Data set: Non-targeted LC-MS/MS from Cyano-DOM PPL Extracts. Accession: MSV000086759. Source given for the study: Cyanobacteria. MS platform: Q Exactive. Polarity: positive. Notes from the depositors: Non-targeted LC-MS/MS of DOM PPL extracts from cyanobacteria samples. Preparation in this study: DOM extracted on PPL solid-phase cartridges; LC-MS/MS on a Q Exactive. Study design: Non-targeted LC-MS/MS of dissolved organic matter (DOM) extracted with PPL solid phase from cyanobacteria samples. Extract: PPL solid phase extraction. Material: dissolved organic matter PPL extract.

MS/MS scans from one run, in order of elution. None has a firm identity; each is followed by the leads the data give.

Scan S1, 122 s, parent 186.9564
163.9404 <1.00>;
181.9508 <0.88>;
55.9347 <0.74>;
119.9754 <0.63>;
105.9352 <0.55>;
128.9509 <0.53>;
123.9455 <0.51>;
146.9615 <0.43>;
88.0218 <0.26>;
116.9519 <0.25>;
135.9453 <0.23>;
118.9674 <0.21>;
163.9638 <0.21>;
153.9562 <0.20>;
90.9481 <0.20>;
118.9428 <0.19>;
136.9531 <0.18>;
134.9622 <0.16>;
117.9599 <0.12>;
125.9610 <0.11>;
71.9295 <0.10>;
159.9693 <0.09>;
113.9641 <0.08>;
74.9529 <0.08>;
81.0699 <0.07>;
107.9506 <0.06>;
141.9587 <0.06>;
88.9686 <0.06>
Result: Likely inorganic or metal-containing ion.

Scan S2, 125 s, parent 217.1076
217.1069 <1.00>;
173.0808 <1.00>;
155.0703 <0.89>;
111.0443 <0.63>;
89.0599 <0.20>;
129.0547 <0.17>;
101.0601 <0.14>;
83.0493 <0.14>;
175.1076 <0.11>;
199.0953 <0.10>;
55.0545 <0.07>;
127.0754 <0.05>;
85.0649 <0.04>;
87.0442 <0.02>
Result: Tentatively Lactone G (AA-DEG), O=C1CCCCC(=O)OCCOCCO1 or a related isomer (C10H16O5, [M+H]+).
Assigned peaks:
217.1069: C10H17O5+ (precursor)
173.0808: C8H13O4+ (loss of C2H4O)
155.0703: C8H11O3+ (loss of C2H6O2)
129.0547: C6H9O3+ (loss of C4H8O2)
127.0754: C7H11O2+ (loss of C3H6O3)
111.0443: C6H7O2+ (loss of C4H10O3)
101.0601: C5H9O2+ (loss of C5H8O3)
89.0599: C4H9O2+ (loss of C6H8O3)
83.0493: C5H7O+ (loss of C5H10O4)
55.0545: C4H7+ (loss of C6H10O5)
Ranked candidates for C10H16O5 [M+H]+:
Lactone G (AA-DEG), O=C1CCCCC(=O)OCCOCCO1 0.31
none of these 0.69

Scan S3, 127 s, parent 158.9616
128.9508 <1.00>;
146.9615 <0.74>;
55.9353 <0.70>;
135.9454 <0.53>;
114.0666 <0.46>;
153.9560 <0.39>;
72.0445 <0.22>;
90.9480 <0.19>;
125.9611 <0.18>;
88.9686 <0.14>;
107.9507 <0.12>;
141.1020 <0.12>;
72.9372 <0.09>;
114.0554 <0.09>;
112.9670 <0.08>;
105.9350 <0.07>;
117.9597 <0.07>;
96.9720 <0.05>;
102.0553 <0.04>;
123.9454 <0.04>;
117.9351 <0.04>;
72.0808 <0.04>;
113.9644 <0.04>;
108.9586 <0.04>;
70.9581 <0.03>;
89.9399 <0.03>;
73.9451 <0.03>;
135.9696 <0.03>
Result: Likely inorganic or metal-containing ion.

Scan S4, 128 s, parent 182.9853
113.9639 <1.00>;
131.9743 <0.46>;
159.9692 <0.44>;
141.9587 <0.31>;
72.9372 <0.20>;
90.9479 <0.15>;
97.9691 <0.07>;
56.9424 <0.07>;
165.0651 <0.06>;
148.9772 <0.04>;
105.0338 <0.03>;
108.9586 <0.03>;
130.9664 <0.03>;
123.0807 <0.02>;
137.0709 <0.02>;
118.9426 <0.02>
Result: Likely inorganic or metal-containing ion.

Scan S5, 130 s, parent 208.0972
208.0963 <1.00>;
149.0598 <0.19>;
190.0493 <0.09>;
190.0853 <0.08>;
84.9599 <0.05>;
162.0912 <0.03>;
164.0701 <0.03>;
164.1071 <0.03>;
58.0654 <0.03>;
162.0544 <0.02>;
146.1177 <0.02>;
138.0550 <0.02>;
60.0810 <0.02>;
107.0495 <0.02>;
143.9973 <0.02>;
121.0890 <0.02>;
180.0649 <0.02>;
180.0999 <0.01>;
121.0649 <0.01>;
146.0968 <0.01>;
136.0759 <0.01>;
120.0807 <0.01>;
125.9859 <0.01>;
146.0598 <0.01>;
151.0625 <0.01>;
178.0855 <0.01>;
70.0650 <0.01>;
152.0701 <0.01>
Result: C11H14NO3+; most likely C11H13NO3 as [M+H]+. No structure assigned.
Assigned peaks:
208.0963: C11H14NO3+ (precursor)
180.0649: C9H10NO3+ (loss of C2H4)
178.0855: C10H12NO2+ (loss of CH2O)
164.1071: C10H14NO+ (loss of CO2)
164.0701: C9H10NO2+ (loss of C2H4O)
162.0912: C10H12NO+ (loss of CH2O2)
162.0544: C9H8NO2+ (loss of C2H6O)
152.0701: C8H10NO2+ (loss of C3H4O)
149.0598: C9H9O2+ (loss of C2H5NO)
146.0968: C10H12N+ (loss of CH2O3)
146.0598: C9H8NO+ (loss of C2H6O2)
138.0550: C7H8NO2+ (loss of C4H6O)
136.0759: C8H10NO+ (loss of C3H4O2)
121.0649: C8H9O+ (loss of C3H5NO2)
120.0807: C8H10N+ (loss of C3H4O3)
107.0495: C7H7O+ (loss of C4H7NO2)
70.0650: C4H8N+ (loss of C7H6O3)
60.0810: C3H10N+ (loss of C8H4O3)
58.0654: C3H8N+ (loss of C8H6O3)

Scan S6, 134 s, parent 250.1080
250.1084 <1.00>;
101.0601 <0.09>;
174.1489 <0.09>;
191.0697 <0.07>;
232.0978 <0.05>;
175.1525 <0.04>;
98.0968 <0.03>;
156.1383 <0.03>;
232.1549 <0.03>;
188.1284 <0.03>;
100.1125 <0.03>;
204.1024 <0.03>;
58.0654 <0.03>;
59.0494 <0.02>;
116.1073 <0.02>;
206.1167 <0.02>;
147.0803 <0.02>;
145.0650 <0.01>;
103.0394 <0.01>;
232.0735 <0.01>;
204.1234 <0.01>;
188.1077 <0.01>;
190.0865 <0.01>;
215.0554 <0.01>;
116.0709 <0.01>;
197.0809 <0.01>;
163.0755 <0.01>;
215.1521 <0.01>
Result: Best ion formula, uncertain: C13H16NO4+. This scan alone may not settle the call.
Assigned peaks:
250.1084: C13H16NO4+ (precursor)
232.0978: C13H14NO3+ (loss of H2O)
232.0735: C13H12O4+•
204.1024: C12H14NO2+ (loss of CH2O2)
197.0809: C10H13O4+ (loss of C3H3N)
191.0697: C11H11O3+ (loss of C2H5NO)
190.0865: C11H12NO2+ (loss of C2H4O2)
188.1077: C12H14NO+ (loss of CH2O3)
163.0755: C10H11O2+ (loss of C3H5NO2)
147.0803: C10H11O+ (loss of C3H5NO3)
145.0650: C10H9O+ (loss of C3H7NO3)
116.0709: C5H10NO2+ (loss of C8H6O2)
103.0394: C4H7O3+ (loss of C9H9NO)
101.0601: C5H9O2+ (loss of C8H7NO2)
98.0968: C6H12N+ (loss of C7H4O4)
59.0494: C3H7O+ (loss of C10H9NO3)
58.0654: C3H8N+ (loss of C10H8O4)

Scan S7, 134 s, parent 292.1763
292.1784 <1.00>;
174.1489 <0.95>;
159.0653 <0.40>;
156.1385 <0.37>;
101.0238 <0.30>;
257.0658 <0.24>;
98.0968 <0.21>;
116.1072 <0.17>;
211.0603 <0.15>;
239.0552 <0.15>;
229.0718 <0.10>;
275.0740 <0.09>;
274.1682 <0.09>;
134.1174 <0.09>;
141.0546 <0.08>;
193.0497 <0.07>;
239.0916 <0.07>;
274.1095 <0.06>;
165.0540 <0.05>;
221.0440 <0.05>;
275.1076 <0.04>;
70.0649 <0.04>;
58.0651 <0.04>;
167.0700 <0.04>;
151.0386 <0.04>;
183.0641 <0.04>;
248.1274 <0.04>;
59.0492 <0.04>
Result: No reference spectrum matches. Ranked ion formulas (unconfirmed): C13H26NO6+, score 0.90. Top candidate: [M+H]+ of C13H25NO6. Under C13H26NO6+: peaks explained: 174.1489 C9H20NO2+, 159.0653 C7H11O4+, 156.1385 C9H18NO+, 141.0546 C7H9O3+, 134.1174 C6H16NO2+, 116.1072 C6H14NO+, 101.0238 C4H5O3+, 98.0968 C6H12N+, 70.0649 C4H8N+, 58.0651 C3H8N+.

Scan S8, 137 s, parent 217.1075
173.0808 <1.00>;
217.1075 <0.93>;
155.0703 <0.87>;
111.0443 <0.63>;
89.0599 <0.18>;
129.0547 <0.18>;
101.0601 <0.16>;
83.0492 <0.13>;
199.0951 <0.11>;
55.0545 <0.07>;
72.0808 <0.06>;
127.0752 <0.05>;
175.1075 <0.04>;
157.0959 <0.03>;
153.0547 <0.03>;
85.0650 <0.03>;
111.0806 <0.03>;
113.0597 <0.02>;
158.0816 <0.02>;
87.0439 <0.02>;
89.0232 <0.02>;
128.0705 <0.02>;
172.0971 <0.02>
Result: Tentatively Lactone G (AA-DEG), O=C1CCCCC(=O)OCCOCCO1 or a related isomer (C10H16O5, [M+H]+).
Assigned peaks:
217.1075: C10H17O5+ (precursor)
173.0808: C8H13O4+ (loss of C2H4O)
155.0703: C8H11O3+ (loss of C2H6O2)
129.0547: C6H9O3+ (loss of C4H8O2)
127.0752: C7H11O2+ (loss of C3H6O3)
111.0443: C6H7O2+ (loss of C4H10O3)
101.0601: C5H9O2+ (loss of C5H8O3)
89.0599: C4H9O2+ (loss of C6H8O3)
83.0492: C5H7O+ (loss of C5H10O4)
55.0545: C4H7+ (loss of C6H10O5)
Ranked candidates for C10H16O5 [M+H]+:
Lactone G (AA-DEG), O=C1CCCCC(=O)OCCOCCO1 0.31
none of these 0.69

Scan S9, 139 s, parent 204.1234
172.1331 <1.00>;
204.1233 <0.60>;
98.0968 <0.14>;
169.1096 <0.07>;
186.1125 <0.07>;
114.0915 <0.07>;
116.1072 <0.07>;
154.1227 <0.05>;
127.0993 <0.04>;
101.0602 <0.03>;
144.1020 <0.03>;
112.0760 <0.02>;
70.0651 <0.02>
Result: Composition C9H18NO4+; not identified further.

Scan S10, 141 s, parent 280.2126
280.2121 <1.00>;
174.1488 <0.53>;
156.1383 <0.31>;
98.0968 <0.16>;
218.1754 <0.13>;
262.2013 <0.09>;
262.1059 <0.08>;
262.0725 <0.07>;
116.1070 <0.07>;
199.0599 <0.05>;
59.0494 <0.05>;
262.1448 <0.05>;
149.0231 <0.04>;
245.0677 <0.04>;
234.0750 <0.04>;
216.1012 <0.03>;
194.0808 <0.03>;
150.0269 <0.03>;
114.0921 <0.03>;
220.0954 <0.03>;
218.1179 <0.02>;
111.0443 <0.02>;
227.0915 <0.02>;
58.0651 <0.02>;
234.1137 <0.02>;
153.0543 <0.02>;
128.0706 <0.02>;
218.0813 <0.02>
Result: C13H30NO5+; most likely C13H29NO5 as [M+H]+. No structure assigned. This scan alone may not settle the call.
Assigned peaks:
280.2121: C13H30NO5+ (precursor)
262.2013: C13H28NO4+ (loss of H2O)
218.1754: C11H24NO3+ (loss of C2H6O2)
174.1488: C9H20NO2+ (loss of C4H10O3)
128.0706: C6H10NO2+ (loss of C7H20O3)
116.1070: C6H14NO+ (loss of C7H16O4)
114.0921: C6H12NO+ (loss of C7H18O4)
111.0443: C6H7O2+ (loss of C7H23NO3)
98.0968: C6H12N+ (loss of C7H18O5)
59.0494: C3H7O+
58.0651: C3H8N+
Ranked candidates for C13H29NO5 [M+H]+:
CCC(O)CN(CCOCCOCCO)CC(C)O 0.16
none of these 0.84

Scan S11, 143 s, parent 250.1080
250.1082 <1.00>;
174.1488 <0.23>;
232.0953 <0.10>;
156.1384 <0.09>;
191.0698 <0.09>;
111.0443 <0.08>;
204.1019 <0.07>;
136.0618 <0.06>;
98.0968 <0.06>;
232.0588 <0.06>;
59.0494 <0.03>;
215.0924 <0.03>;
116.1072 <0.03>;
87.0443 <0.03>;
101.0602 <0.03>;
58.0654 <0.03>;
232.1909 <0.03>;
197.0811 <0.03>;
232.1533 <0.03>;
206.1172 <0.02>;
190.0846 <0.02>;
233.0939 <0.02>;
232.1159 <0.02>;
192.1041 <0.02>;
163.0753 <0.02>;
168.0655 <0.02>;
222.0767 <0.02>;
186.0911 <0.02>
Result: Best ion formula, uncertain: C13H16NO4+. This scan alone may not settle the call.

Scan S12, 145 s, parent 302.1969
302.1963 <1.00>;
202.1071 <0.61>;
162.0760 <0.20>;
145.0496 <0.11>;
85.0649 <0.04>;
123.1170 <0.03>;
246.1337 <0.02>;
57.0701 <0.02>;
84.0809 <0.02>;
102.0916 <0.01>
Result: Likely CC1(C)CC(O)CC(C)(C)N1CCOC(=O)CCC(=O)O (C15H27NO5, [M+H]+).
Assigned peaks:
302.1963: C15H28NO5+ (precursor)
202.1071: C9H16NO4+ (loss of C6H12O)
162.0760: C6H12NO4+ (loss of C9H16O)
145.0496: C6H9O4+ (piece *CCOC(=O)CCC(=O)O)
123.1170: C9H15+ (loss of C6H13NO5)
85.0649: C5H9O+
Ranked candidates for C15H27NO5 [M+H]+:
CC1(C)CC(O)CC(C)(C)N1CCOC(=O)CCC(=O)O 0.73
none of these 0.27

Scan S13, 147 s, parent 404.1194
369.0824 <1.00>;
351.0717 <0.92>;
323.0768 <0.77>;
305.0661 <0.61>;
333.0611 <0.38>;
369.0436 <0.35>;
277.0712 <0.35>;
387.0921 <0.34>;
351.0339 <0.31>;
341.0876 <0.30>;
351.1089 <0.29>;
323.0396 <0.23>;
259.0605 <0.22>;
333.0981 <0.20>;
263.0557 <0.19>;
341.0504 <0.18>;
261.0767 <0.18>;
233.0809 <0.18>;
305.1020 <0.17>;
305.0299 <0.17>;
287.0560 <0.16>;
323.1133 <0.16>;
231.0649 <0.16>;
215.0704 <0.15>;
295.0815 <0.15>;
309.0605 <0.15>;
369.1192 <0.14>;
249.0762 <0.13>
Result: Likely metal adduct ion.

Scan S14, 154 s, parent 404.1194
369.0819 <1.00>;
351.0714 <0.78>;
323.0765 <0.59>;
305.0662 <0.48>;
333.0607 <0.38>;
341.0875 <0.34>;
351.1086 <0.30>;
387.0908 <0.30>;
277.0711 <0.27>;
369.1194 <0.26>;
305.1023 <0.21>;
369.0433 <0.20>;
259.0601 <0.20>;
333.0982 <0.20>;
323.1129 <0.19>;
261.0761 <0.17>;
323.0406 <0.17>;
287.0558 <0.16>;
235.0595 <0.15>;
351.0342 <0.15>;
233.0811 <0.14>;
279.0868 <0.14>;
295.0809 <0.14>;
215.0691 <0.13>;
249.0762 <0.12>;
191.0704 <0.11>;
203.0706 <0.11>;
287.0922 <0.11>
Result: C16H22NO11+; most likely C16H18O11 as [M+NH4]+. No structure assigned.
Assigned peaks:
387.0908: C16H19O11+ (loss of NH3)
369.0819: C16H17O10+ (loss of H2O + NH3)
351.0714: C16H15O9+ (loss of 2 H2O + NH3)
341.0875: C15H17O9+ (loss of CH5NO2)
333.0607: C16H13O8+ (loss of H9NO3)
323.0765: C15H15O8+ (loss of CH7NO3)
323.0406: C14H11O9+ (loss of C2H11NO2)
305.0662: C15H13O7+ (loss of CH9NO4)
295.0809: C14H15O7+ (loss of C2H7NO4)
287.0558: C15H11O6+ (loss of CH11NO5)
279.0868: C14H15O6+ (loss of C2H7NO5)
277.0711: C14H13O6+ (loss of C2H9NO5)
261.0761: C14H13O5+ (loss of C2H9NO6)
259.0601: C14H11O5+ (loss of C2H11NO6)
249.0762: C13H13O5+ (loss of C3H9NO6)
235.0595: C12H11O5+ (loss of C4H11NO6)
233.0811: C13H13O4+ (loss of C3H9NO7)
203.0706: C12H11O3+
191.0704: C11H11O3+

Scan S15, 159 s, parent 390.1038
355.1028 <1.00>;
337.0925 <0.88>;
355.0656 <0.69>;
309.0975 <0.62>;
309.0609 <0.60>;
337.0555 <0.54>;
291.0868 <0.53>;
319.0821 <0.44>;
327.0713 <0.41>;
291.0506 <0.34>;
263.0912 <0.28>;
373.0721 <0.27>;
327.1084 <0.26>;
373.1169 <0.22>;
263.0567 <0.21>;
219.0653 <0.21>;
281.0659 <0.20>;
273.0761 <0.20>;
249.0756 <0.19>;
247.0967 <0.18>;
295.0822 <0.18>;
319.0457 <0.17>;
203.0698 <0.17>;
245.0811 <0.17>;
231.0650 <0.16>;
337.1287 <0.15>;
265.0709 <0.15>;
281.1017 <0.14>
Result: C15H20NO11+; most likely C15H16O11 as [M+NH4]+. No structure assigned.
Assigned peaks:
355.0656: C15H15O10+ (loss of H2O + NH3)
337.0555: C15H13O9+ (loss of 2 H2O + NH3)
327.0713: C14H15O9+ (loss of CH5NO2)
319.0457: C15H11O8+ (loss of H9NO3)
309.0609: C14H13O8+ (loss of CH7NO3)
295.0822: C14H15O7+ (loss of CH5NO4)
291.0506: C14H11O7+ (loss of CH9NO4)
281.1017: C14H17O6+ (loss of CH3NO5)
281.0659: C13H13O7+ (loss of C2H7NO4)
265.0709: C13H13O6+ (loss of C2H7NO5)
263.0912: C14H15O5+ (loss of CH5NO6)
249.0756: C13H13O5+ (loss of C2H7NO6)
247.0967: C14H15O4+ (loss of CH5NO7)
245.0811: C14H13O4+ (loss of CH7NO7)
231.0650: C13H11O4+ (loss of C2H9NO7)
219.0653: C12H11O4+ (loss of C3H9NO7)
203.0698: C12H11O3+ (loss of C3H9NO8)
